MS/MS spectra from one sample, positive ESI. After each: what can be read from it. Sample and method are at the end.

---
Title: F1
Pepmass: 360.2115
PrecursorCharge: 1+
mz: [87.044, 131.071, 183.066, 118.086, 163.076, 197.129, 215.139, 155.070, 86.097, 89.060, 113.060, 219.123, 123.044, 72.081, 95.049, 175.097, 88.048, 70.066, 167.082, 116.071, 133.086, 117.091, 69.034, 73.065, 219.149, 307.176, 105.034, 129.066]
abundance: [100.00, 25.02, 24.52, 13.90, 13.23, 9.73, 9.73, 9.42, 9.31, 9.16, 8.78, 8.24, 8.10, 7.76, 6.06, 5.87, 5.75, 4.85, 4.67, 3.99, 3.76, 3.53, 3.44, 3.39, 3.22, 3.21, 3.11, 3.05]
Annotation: Fragments with one fitting formula: 155.070 C8H11O3+, 131.071 C6H11O3+, 123.044 C7H7O2+, 118.086 C5H12NO2+, 113.060 C6H9O2+, 95.049 C6H7O+, 89.060 C4H9O2+, 87.044 C4H7O2+, 86.097 C5H12N+, 72.081 C4H10N+. Formula: undetermined. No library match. Observed at 2.1 min.

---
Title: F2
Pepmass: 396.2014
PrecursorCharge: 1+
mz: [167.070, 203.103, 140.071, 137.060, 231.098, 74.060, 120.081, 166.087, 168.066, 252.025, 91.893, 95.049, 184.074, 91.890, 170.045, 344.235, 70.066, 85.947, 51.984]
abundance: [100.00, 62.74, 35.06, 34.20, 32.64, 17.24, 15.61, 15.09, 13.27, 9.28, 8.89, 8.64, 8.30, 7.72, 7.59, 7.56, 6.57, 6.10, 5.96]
label: ["C9H11O3+", null, null, "C8H9O2+", null, null, null, "C9H12NO2+", "C8H10NO3+", null, null, "C6H7O+", null, null, "C7H8NO4+", null, null, null, null]
Annotation: Best ion formula, uncertain: C20H30NO7+. (p = 0.81). Observed at 2.0 min.

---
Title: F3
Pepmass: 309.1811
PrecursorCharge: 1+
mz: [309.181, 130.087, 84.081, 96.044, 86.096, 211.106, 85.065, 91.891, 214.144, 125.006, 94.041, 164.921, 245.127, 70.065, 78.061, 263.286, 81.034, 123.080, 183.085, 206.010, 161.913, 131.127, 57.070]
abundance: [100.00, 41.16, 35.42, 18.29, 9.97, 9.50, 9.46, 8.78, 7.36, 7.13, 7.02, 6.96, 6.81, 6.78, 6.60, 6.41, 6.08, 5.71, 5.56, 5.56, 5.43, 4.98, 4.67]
label: ["C16H25N2O4+ precursor", "C6H12NO2+ (C10H13NO2 lost)", "C5H10N+", "C5H6NO+", "C5H12N+", null, "C5H9O+", null, "C11H20NO3+ (C5H5NO lost)", null, "C6H6O+•", null, null, "C4H8N+", null, null, "C5H5O+", "C8H11O+ (C8H14N2O3 lost)", null, null, null, null, "C4H9+"]
Annotation: Ion C16H25N2O4+, likely [M+H]+ of C16H24N2O4; structure open. (p = 0.72). Observed at 2.0 min.

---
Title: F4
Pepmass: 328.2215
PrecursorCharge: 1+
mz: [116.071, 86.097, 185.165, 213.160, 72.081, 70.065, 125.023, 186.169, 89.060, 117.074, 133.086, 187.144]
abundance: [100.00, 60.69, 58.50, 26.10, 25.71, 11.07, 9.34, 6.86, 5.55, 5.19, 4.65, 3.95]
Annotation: Fragments with one fitting formula: 125.023 C6H5O3+, 116.071 C5H10NO2+, 89.060 C4H9O2+, 86.097 C5H12N+, 72.081 C4H10N+, 70.065 C4H8N+. Commonly read as 86.097 (leucine or isoleucine immonium), though other structures fit. Formula: undetermined. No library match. Observed at 2.0 min.

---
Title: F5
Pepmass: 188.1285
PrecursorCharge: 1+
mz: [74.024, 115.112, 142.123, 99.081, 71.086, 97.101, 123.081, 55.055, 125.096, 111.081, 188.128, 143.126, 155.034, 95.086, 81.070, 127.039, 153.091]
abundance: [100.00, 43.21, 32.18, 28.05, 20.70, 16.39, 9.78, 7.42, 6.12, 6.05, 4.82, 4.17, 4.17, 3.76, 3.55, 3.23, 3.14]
label: ["C2H4NO2+ (C7H14O lost)", "C7H15O+ (C2H3NO2 lost)", "C8H16NO+ (CH2O2 lost)", "C6H11O+ (C3H7NO2 lost)", "C5H11+ (C4H7NO3 lost)", "C7H13+ (C2H5NO3 lost)", "C8H11O+ (CH7NO2 lost)", "C4H7+ (C5H11NO3 lost)", "C8H13O+ (CH5NO2 lost)", "C7H11O+ (C2H7NO2 lost)", "C9H18NO3+ precursor", null, null, null, null, null, null]
Annotation: Likely 2-amino-4-oxononanoic acid, CCCCCC(=O)CC(N)C(=O)O (C9H17NO3, [M+H]+). Likely class: Carboxylic acids and derivatives. (p = 0.70). Observed at 1.9 min.
Possible structures for C9H17NO3 [M+H]+ (probability): 2-amino-4-oxononanoic acid, CCCCCC(=O)CC(N)C(=O)O, p=0.70 | none of these, p=0.30

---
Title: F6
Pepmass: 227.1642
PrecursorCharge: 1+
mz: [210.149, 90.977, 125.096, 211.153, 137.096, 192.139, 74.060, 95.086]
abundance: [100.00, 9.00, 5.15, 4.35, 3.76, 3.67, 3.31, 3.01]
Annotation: Ion C13H23O3+, likely [M+H]+ of C13H22O3; structure open. Much of the strong signal is not assigned to this ion. Observed at 2.0 min.

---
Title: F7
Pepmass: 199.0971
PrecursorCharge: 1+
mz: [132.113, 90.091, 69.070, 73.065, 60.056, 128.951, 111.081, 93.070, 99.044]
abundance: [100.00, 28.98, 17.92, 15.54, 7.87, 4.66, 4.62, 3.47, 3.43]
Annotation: Best ion formula, uncertain: C10H15O4+. Much of the strong signal is not assigned to this ion. Observed at 2.1 min.

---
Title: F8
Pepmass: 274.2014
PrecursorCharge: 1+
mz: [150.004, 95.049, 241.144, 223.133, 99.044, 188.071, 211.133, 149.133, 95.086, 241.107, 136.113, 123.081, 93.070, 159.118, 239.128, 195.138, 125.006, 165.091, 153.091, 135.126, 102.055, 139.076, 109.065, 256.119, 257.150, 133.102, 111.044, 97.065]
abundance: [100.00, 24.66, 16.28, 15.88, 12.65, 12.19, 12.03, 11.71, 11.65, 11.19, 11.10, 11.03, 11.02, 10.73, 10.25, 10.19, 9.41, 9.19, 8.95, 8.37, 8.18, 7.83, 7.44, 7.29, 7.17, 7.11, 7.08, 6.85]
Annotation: Best ion formula, uncertain: C14H28NO4+. Much of the strong signal is not assigned to this ion. Observed at 2.1 min.

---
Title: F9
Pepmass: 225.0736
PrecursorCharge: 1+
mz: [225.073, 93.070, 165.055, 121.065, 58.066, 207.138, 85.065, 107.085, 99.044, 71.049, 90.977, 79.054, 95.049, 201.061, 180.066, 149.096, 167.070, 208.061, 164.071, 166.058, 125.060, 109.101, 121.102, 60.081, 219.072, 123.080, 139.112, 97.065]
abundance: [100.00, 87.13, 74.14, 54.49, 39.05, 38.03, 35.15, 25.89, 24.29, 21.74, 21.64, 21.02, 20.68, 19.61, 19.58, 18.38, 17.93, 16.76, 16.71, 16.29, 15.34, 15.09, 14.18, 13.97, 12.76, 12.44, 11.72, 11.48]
label: ["C9H14NaO5+ precursor", "C7H9+ (C2H5NaO5 lost)", "C9H9O3+ (H5NaO2 lost)", "C8H9O+ (CH5NaO4 lost)", null, null, "C5H9O+ (C4H5NaO4 lost)", "C8H11+ (CH3NaO5 lost)", "C5H7O2+ (C4H7NaO3 lost)", "C4H7O+ (C5H7NaO4 lost)", null, "C6H7+ (C3H7NaO5 lost)", "C6H7O+ (C3H7NaO4 lost)", null, null, null, "C9H11O3+ (H3NaO2 lost)", null, null, null, "C7H9O2+ (C2H5NaO3 lost)", null, null, null, null, "C8H11O+ (CH3NaO4 lost)", null, "C6H9O+ (C3H5NaO4 lost)"]
Annotation: Ion C9H14NaO5+, likely [M+Na]+ of C9H14O5; structure open. (p = 0.74). Observed at 2.1 min.

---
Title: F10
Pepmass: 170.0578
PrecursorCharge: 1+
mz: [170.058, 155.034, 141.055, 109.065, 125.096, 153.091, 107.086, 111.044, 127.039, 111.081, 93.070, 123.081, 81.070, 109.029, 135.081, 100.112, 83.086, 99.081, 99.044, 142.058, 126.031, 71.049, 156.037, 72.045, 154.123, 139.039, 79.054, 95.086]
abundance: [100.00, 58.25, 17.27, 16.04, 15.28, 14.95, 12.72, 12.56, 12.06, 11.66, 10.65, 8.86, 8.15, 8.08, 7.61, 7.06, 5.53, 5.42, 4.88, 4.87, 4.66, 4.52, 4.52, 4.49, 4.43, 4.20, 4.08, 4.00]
label: ["C6H13KNO2+ precursor", null, null, null, null, null, null, null, null, null, null, null, "C6H9+ (H4KNO2 lost)", null, null, null, "C6H11+ (H2KNO2 lost)", "C6H11O+ (H2KNO lost)", "C5H7O2+ (CH6KN lost)", null, "C4H9KNO+ (C2H4O lost)", "C4H7O+ (C2H6KNO lost)", null, "C3H6NO+ (C3H7KO lost)", null, null, "C6H7+ (H6KNO2 lost)", null]
Annotation: Ion C6H13KNO2+, likely [M+K]+ of C6H13NO2; structure open. This ion alone may not settle the call. (p = 0.71). Observed at 2.1 min.

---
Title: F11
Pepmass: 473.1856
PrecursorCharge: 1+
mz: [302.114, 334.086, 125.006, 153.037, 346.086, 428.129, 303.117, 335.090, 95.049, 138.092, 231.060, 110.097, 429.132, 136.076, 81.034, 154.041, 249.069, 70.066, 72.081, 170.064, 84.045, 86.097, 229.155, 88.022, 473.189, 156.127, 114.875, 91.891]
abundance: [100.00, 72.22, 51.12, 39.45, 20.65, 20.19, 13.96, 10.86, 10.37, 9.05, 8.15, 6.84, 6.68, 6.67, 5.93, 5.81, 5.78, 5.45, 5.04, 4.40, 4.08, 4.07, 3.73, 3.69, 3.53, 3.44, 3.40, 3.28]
label: ["C15H16N3O4+ (C8H13NOS lost)", "C15H16N3O4S+ (C8H13NO lost)", "C6H5OS+", "C8H9OS+", "C16H16N3O4S+ (C7H13NO lost)", "C21H22N3O5S+ (C2H7N lost)", null, null, "C6H7O+", "C8H12NO+", "C12H11N2OS+", "C7H12N+", null, "C8H10NO+", "C5H5O+", null, "C12H13N2O2S+", "C4H8N+", "C4H10N+", "C8H12NOS+", "C4H6NO+", "C5H12N+", null, null, "C23H29N4O5S+ precursor", null, null, null]
Annotation: Ion C23H29N4O5S+, likely [M+H]+ of C23H28N4O5S; structure open. (p = 0.82). Observed at 2.1 min.

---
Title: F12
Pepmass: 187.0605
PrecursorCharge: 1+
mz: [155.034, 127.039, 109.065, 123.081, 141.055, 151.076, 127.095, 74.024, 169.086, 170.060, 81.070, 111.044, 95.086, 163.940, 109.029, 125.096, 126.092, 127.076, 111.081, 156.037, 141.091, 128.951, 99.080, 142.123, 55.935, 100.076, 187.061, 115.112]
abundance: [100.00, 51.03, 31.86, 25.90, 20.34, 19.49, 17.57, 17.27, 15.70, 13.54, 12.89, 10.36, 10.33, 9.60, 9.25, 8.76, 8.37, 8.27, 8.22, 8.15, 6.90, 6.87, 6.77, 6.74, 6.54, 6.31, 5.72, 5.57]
label: ["C7H7O4+ (CH4O lost)", "C6H7O3+ (C2H4O2 lost)", "C7H9O+ (CH2O4 lost)", null, "C7H9O3+ (CH2O2 lost)", null, null, null, null, null, "C6H9+ (C2H2O5 lost)", "C6H7O2+ (C2H4O3 lost)", null, null, "C6H5O2+ (C2H6O3 lost)", null, null, null, null, null, null, null, "C6H11O+ (C2O4 lost)", null, null, null, "C8H11O5+ precursor", null]
Annotation: Ion C8H11O5+, likely [M+H]+ of C8H10O5; structure open. (p = 0.80). Observed at 2.0 min.

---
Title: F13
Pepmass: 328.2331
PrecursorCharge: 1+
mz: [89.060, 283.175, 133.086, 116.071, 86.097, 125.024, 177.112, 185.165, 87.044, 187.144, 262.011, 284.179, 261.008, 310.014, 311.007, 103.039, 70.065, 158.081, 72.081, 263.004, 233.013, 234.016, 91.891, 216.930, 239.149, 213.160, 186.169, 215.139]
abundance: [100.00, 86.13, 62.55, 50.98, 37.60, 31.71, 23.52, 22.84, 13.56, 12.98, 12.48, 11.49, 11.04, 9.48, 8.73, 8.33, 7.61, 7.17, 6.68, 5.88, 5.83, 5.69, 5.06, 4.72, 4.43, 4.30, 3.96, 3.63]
label: ["C4H9O2+", "C12H27O7+ (C2H7N lost)", "C6H13O3+ (C8H21NO4 lost)", null, null, "C6H5O3+", "C8H17O4+ (C6H17NO3 lost)", null, "C4H7O2+", null, null, null, null, null, null, "C4H7O3+", null, "C7H12NO3+ (C7H22O4 lost)", null, null, null, null, null, null, "C10H23O6+ (C4H11NO lost)", null, null, null]
Annotation: Best ion formula, uncertain: C14H34NO7+. (p = 0.70). Observed at 2.0 min.

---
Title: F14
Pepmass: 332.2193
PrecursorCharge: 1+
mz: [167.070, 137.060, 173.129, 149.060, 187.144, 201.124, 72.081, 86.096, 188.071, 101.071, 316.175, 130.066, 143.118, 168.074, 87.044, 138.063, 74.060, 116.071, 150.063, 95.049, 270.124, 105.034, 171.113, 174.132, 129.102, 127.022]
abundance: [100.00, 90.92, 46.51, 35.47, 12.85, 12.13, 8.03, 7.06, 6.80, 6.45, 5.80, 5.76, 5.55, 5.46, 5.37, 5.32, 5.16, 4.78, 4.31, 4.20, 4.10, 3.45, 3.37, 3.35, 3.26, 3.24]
label: ["C9H11O3+ (C6H19N3O2 lost)", "C8H9O2+ (C7H21N3O3 lost)", "C8H17N2O2+ (C7H13NO3 lost)", "C9H9O2+ (C6H21N3O3 lost)", "C9H19N2O2+ (C6H11NO3 lost)", "C9H17N2O3+ (C6H13NO2 lost)", "C4H10N+", "C5H12N+", null, "C4H9N2O+", null, "C9H8N+", "C7H15N2O+ (C8H15NO4 lost)", null, "C4H7O2+", null, "C3H8NO+", "C5H10NO2+", null, "C6H7O+", null, null, null, null, null, null]
Annotation: Ion C15H30N3O5+, likely [M+H]+ of C15H29N3O5; structure open. (p = 0.85). Observed at 2.2 min.
Possible structures for C15H29N3O5 [M+H]+ (probability): Thr-Val-Leu, CC(C)CC(NC(=O)C(NC(=O)C(N)C(C)O)C(C)C)C(=O)O, p=0.16 | Thr-Val-Ile, CCC(C)C(NC(=O)C(NC(=O)C(N)C(C)O)C(C)C)C(=O)O, p=0.09 | none of these, p=0.75

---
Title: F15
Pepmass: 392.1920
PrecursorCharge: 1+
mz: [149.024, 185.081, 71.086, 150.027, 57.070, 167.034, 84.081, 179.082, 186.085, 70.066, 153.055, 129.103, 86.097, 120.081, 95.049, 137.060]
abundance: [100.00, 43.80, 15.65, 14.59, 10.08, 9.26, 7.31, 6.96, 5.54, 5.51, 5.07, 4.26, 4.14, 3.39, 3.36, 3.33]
label: ["C8H5O3+", "C9H13O4+", "C5H11+", null, "C4H9+", "C8H7O4+", null, null, null, null, "C8H9O3+", null, null, null, null, null]
Annotation: Best ion formula, uncertain: C17H30NO9+. (p = 0.60). Observed at 2.1 min.

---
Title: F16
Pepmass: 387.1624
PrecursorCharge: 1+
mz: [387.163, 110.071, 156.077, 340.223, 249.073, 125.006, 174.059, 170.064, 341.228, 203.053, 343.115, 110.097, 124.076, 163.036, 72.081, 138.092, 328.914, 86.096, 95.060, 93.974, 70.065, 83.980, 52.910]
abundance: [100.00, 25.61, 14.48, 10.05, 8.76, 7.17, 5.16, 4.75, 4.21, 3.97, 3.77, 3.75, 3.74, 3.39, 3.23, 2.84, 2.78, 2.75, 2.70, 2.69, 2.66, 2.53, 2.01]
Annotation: Fragments with one fitting formula: 156.077 C6H10N3O2+, 138.092 C8H12NO+, 124.076 C7H10NO+, 110.097 C7H12N+, 110.071 C5H8N3+, 95.060 C5H7N2+, 86.096 C5H12N+, 72.081 C4H10N+, 70.065 C4H8N+. Commonly read as 110.071 (histidine immonium), though other structures fit. Formula: undetermined. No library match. Observed at 2.0 min.

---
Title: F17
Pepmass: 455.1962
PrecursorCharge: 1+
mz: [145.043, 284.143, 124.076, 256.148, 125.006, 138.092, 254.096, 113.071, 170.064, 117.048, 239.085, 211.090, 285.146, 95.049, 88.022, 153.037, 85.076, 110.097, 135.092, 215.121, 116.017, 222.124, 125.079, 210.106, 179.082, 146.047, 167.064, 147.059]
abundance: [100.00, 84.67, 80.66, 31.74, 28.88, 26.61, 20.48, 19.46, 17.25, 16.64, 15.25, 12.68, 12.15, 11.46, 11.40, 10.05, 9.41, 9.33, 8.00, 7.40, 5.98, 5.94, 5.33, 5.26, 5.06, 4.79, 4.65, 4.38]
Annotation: Fragments with one fitting formula: 138.092 C8H12NO+, 135.092 C8H11N2+, 124.076 C7H10NO+, 113.071 C5H9N2O+, 110.097 C7H12N+, 95.049 C6H7O+, 85.076 C4H9N2+. Ranked ion formulas (unconfirmed): C20H31N4O6S+ 0.49. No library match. Observed at 2.1 min.

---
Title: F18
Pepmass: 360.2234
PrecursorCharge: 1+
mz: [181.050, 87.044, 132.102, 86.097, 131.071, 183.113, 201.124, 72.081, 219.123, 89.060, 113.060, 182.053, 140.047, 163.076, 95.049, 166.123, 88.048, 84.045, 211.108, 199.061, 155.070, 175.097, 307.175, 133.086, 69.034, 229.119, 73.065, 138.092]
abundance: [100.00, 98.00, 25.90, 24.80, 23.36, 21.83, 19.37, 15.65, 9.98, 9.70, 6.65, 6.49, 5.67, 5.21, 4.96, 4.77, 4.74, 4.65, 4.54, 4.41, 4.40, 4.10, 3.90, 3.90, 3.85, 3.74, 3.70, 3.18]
label: ["C9H9O4+ (C5H25NO5 lost)", "C4H7O2+", "C6H14NO2+", "C5H12N+", "C6H11O3+", null, null, "C4H10N+", null, "C4H9O2+", "C6H9O2+", null, null, "C10H11O2+ (C4H23NO7 lost)", "C6H7O+", "C10H16NO+ (C4H18O8 lost)", null, "C4H6NO+", null, null, "C8H11O3+", "C8H15O4+ (C6H19NO5 lost)", null, null, null, null, null, null]
Annotation: Best ion formula, uncertain: C14H34NO9+. This ion alone may not settle the call. (p = 0.54). Observed at 2.2 min.

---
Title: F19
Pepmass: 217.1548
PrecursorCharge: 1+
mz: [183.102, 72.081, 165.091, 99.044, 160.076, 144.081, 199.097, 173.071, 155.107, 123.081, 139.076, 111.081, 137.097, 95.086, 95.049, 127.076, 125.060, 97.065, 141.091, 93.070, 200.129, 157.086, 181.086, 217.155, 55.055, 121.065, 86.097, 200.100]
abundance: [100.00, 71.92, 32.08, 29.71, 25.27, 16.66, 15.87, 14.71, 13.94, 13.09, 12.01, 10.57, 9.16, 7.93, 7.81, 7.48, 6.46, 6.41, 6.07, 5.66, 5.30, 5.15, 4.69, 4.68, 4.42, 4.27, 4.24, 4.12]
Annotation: Ion C10H21N2O3+, likely [M+H]+ of C10H20N2O3; structure open. Much of the strong signal is not assigned to this ion. Observed at 2.1 min.

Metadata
Organism: Homo sapiens
Acquired on: Q Exactive
Study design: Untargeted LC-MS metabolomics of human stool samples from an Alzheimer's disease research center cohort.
This injection: material: stool
Study: U19 Stanford ADRC Samples
Tags: metabolomics, stool samples
Accession: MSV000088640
